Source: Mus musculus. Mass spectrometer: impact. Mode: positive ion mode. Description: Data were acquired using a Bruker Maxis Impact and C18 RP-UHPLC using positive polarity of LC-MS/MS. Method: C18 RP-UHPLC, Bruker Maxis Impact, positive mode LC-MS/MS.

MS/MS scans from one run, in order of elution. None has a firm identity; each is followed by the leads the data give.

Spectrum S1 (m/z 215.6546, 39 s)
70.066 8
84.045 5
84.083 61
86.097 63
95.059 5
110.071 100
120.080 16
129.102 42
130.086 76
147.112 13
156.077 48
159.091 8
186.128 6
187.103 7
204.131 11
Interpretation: No annotation.

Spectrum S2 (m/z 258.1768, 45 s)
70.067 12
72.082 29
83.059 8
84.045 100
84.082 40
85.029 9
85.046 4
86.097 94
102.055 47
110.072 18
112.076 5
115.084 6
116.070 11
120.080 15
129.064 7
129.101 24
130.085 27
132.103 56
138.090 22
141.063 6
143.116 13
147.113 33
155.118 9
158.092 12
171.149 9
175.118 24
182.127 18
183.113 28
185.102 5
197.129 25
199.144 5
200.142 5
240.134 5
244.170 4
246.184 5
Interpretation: Fragments with one fitting formula: 86.097 C5H12N+, 72.082 C4H10N+, 70.067 C4H8N+. Commonly read as 86.097 (leucine or isoleucine immonium), though other structures fit.

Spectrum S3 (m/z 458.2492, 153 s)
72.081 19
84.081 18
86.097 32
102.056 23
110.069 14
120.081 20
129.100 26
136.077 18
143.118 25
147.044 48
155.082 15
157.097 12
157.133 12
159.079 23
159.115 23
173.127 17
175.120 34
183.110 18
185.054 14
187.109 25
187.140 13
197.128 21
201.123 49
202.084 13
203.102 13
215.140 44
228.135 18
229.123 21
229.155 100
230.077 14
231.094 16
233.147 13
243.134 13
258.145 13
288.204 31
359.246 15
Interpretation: Fragments with one fitting formula: 102.056 C4H8NO2+, 86.097 C5H12N+, 84.081 C5H10N+, 72.081 C4H10N+. Commonly read as 86.097 (leucine or isoleucine immonium), 84.081 (lysine or pipecolate immonium), though other structures fit.

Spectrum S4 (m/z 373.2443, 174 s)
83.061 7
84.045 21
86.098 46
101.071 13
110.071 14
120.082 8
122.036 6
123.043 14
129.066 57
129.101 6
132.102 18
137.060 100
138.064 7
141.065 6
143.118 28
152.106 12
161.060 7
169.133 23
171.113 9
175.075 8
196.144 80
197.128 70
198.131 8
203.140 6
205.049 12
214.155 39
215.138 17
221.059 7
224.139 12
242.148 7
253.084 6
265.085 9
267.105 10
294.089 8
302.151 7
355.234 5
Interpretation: Tentatively Gln-Leu-Ile, CCC(C)C(NC(=O)C(CC(C)C)NC(=O)C(N)CCC(N)=O)C(=O)O or a related isomer (C17H32N4O5, [M+H]+).
Peak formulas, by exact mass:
  83.061 C4H7N2+
  84.045 C4H6NO+
  86.098 C5H12N+
  101.071 C4H9N2O+
  110.071 C5H8N3+
  122.036 C5H4N3O+
  123.043 C7H7O2+
  129.066 C5H9N2O2+
  132.102 C6H14NO2+
  137.060 C8H9O2+
  141.065 C6H9N2O2+
  143.118 C7H15N2O+
  161.060 C10H9O2+
  169.133 C9H17N2O+
  171.113 C8H15N2O2+
  175.075 C11H11O2+
  196.144 C10H18N3O+
  197.128 C10H17N2O2+
  203.140 C9H19N2O3+
  214.155 C10H20N3O2+
  215.138 C10H19N2O3+
  224.139 C11H18N3O2+
  242.148 C11H20N3O3+
  355.234 C17H31N4O4+ loss of H2O
Ranked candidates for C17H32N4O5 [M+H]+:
  Gln-Ile-Leu, CCC(C)C(NC(=O)C(N)CCC(N)=O)C(=O)NC(CC(C)C)C(=O)O (0.13)
  Gln-Leu-Leu, CC(C)CC(NC(=O)C(CC(C)C)NC(=O)C(N)CCC(N)=O)C(=O)O (0.12)
  Gln-Leu-Ile, CCC(C)C(NC(=O)C(CC(C)C)NC(=O)C(N)CCC(N)=O)C(=O)O (0.08)
  Gln-Ile-Ile, CCC(C)C(NC(=O)C(NC(=O)C(N)CCC(N)=O)C(C)CC)C(=O)O (0.06)
  other (0.61)

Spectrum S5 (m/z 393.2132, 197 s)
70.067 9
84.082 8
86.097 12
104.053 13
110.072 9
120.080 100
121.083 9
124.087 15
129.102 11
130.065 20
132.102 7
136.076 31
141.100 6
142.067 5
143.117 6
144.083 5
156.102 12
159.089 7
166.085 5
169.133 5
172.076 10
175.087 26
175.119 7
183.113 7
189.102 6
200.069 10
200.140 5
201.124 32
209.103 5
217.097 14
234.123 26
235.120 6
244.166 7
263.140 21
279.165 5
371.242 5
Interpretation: Tentatively Leu-Asn-Phe, CC(C)CC(N)C(=O)NC(CC(N)=O)C(=O)NC(Cc1ccccc1)C(=O)O or a related isomer (C19H28N4O5, [M+H]+). Class: Polypeptides.
Peak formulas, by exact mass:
  70.067 C4H8N+
  84.082 C5H10N+
  86.097 C5H12N+
  110.072 C5H8N3+
  124.087 C6H10N3+
  129.102 C6H13N2O+
  130.065 C9H8N+
  132.102 C6H14NO2+
  136.076 C8H10NO+
  142.067 C10H8N+
  143.117 C7H15N2O+
  156.102 C8H14NO2+
  169.133 C9H17N2O+
  172.076 C11H10NO+
  175.087 C10H11N2O+
  175.119 C6H15N4O2+
  183.113 C9H15N2O2+
  189.102 C11H13N2O+
  200.140 C9H18N3O2+
  201.124 C9H17N2O3+
  209.103 C9H13N4O2+
  217.097 C12H13N2O2+
  234.123 C12H16N3O2+
  235.120 C11H15N4O2+
  244.166 C11H22N3O3+
  263.140 C14H19N2O3+
  279.165 C10H23N4O5+

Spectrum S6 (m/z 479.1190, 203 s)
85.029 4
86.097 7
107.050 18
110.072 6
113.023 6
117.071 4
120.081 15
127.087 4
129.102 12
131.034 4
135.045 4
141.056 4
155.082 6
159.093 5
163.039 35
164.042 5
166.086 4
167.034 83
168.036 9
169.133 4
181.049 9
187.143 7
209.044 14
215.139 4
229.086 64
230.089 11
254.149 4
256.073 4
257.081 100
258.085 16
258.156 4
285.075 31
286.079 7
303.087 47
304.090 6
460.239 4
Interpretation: Losses from the precursor: C6H8O6 to 303.087. Fragments with one fitting formula: 86.097 C5H12N+.

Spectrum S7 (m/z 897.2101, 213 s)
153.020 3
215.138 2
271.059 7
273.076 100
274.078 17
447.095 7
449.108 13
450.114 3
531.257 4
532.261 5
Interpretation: Ion formula probably C42H41O22+. Class: Flavonoids.
Peak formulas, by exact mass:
  271.059 C15H11O5+
  273.076 C15H13O5+
  447.095 C21H19O11+
Ranked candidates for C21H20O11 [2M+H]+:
  O=C1CC(c2ccc(O)cc2)Oc2cc(OC3OC(C(=O)O)C(O)C(O)C3O)cc(O)c21 (0.30)
  Naringenin 4'-O-glucuronide, O=C1CC(c2ccc(OC3OC(C(=O)O)C(O)C(O)C3O)cc2)Oc2cc(O)cc(O)c21 (0.13)
  other (0.57)

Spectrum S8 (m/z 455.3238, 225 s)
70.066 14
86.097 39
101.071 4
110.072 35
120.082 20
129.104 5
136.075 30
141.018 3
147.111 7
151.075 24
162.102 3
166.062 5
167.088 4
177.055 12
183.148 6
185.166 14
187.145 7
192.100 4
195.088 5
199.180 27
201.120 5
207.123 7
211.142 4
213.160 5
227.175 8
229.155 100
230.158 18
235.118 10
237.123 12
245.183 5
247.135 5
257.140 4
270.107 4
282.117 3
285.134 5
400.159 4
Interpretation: Likely formula C23H42N4O5 ([M+H]+, ion C23H43N4O5+). This scan alone may not settle the call.
Peak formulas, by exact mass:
  70.066 C4H8N+
  86.097 C5H12N+
  110.072 C5H8N3+
  129.104 C6H13N2O+
  136.075 C8H10NO+
  151.075 C9H11O2+
  166.062 C7H8N3O2+
  177.055 C10H9O3+
  183.148 C10H19N2O+
  185.166 C10H21N2O+
  187.145 C9H19N2O2+
  195.088 C8H11N4O2+
  199.180 C11H23N2O+
  213.160 C11H21N2O2+
  227.175 C12H23N2O2+
  229.155 C11H21N2O3+
  237.123 C12H17N2O3+
  247.135 C15H19O3+
  257.140 C13H21O5+
  270.107 C11H16N3O5+

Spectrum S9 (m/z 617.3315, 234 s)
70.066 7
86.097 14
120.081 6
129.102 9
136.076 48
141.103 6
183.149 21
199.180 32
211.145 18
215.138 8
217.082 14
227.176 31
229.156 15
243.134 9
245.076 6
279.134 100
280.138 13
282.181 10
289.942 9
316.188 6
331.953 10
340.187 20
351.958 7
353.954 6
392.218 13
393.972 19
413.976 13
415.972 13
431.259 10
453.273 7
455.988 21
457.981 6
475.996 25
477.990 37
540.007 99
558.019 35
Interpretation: Fragments with one fitting formula: 86.097 C5H12N+, 70.066 C4H8N+.

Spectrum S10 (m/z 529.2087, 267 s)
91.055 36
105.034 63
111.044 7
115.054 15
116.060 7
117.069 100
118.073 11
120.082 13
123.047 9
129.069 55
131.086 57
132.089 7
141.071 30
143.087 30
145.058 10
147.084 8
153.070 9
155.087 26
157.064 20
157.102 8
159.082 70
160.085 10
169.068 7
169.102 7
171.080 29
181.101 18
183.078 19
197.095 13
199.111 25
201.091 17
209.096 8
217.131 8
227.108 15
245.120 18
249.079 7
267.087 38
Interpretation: Fragments with one fitting formula: 169.102 C13H13+, 157.102 C12H13+, 155.087 C12H11+, 143.087 C11H11+, 141.071 C11H9+, 131.086 C10H11+.

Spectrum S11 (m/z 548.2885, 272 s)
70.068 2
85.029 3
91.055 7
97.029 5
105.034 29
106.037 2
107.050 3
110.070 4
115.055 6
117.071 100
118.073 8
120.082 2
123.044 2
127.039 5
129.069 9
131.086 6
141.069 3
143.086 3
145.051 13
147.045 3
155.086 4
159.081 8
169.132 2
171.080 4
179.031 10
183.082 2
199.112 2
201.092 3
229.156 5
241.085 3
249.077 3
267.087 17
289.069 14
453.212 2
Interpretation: Fragments with one fitting formula: 117.071 C9H9+, 115.055 C9H7+, 91.055 C7H7+.

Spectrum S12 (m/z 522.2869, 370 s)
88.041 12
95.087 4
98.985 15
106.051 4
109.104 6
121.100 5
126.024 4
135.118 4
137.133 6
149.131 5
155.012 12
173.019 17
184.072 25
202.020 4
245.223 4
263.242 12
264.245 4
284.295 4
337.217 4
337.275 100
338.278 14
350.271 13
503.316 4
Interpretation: A weak lead: LPS 18:2, C24H44NO9P, [M+H]+. This scan alone may not settle the call.
Peak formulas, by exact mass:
  88.041 C3H6NO2+
  98.985 H4O4P+
  106.051 C3H8NO3+
  121.100 C9H13+
  135.118 C10H15+
  137.133 C10H17+
  184.072 C5H15NO4P+
  284.295 C18H38NO+
  337.275 C21H37O3+
  350.271 C21H36NO3+

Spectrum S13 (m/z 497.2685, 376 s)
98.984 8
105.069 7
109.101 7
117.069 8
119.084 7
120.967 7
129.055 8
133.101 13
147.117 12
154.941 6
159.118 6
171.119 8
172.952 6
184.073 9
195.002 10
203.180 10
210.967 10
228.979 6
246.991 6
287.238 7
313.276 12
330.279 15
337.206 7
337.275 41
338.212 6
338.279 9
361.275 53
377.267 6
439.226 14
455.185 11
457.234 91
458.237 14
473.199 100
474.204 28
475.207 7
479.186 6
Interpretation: Fragments with one fitting formula: 159.118 C12H15+, 147.117 C11H15+.

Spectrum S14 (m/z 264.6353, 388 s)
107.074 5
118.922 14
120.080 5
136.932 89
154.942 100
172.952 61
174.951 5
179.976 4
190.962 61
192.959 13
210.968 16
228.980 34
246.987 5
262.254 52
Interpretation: Reads as inorganic or metal-containing ion.

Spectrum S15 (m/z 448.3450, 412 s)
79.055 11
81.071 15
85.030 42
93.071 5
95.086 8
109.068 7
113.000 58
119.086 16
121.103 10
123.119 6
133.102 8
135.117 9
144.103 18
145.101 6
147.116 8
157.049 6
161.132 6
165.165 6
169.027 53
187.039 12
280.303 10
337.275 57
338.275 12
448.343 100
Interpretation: The ion is C27H46NO4+. Class: Fatty Acyls. This scan alone may not settle the call.
Peak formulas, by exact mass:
  79.055 C6H7+
  81.071 C6H9+
  93.071 C7H9+
  95.086 C7H11+
  119.086 C9H11+
  121.103 C9H13+
  123.119 C9H15+
  133.102 C10H13+
  135.117 C10H15+
  144.103 C7H14NO2+
  145.101 C11H13+
  147.116 C11H15+
  157.049 C7H9O4+
  161.132 C12H17+
  165.165 C12H21+
  187.039 C11H7O3+
  280.303 C19H38N+
  337.275 C21H37O3+
  448.343 precursor

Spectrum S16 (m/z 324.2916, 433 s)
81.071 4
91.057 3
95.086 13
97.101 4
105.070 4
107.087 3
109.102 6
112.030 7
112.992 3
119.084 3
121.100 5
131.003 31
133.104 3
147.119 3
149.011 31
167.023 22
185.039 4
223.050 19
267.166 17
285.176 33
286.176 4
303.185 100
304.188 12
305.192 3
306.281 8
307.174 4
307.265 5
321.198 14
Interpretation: The ion is C20H38NO2+. Much of the strong signal is not assigned to this ion.
